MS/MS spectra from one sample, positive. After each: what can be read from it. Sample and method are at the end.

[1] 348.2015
69.0345 11 C4H5O+
113.0603 100 C6H9O2+
Call: Tentatively Tetraethylene glycol dimethacrylate, C=C(C)C(=O)OCCOCCOCCOCCOC(=O)C(=C)C or a related isomer (C16H26O7, [M+NH4]+). Estimated probability 0.52. RT 1.6 min. CE 40.
Chance of each structure for C16H26O7 [M+NH4]+: Tetraethylene glycol dimethacrylate, C=C(C)C(=O)OCCOCCOCCOCCOC(=O)C(=C)C, p=0.33; other, p=0.67

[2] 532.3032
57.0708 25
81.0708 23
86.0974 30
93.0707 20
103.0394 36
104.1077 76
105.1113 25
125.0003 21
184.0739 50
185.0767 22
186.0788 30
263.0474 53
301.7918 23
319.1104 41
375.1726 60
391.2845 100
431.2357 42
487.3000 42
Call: Composition C26H47NO8P+; not identified further. This scan alone may not settle the call. The spectrum may be mixed. RT 1.6 min. CE 40.

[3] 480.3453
55.0552 18 C4H7+
60.0818 16 C3H10N+
69.0708 25 C5H9+
81.0707 12 C6H9+
83.0863 13 C6H11+
86.0972 70 C5H12N+
97.1022 13 C7H13+
104.1075 46 C5H14NO+
109.1015 9 C8H13+
113.0601 50 C6H9O2+
125.0000 44 C2H6O4P+
150.0368 10
181.0270 14 C5H10O5P+
184.0741 43 C5H15NO4P+
240.0985 13
301.7840 13
339.2891 94
480.3453 100 C24H51NO6P+ (precursor)
Call: Composition C24H51NO6P+; not identified further. Likely class: Glycerophospholipids. Estimated probability 1.00. RT 1.6 min. CE 40.

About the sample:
Organism: Homo sapiens
MS platform: Thermo Q Exactive HF hybrid Orbitrap
Time: 4 days
Material: A549 cells
Treatment: mock infection (DMEM only)
Strain: A549
Dataset: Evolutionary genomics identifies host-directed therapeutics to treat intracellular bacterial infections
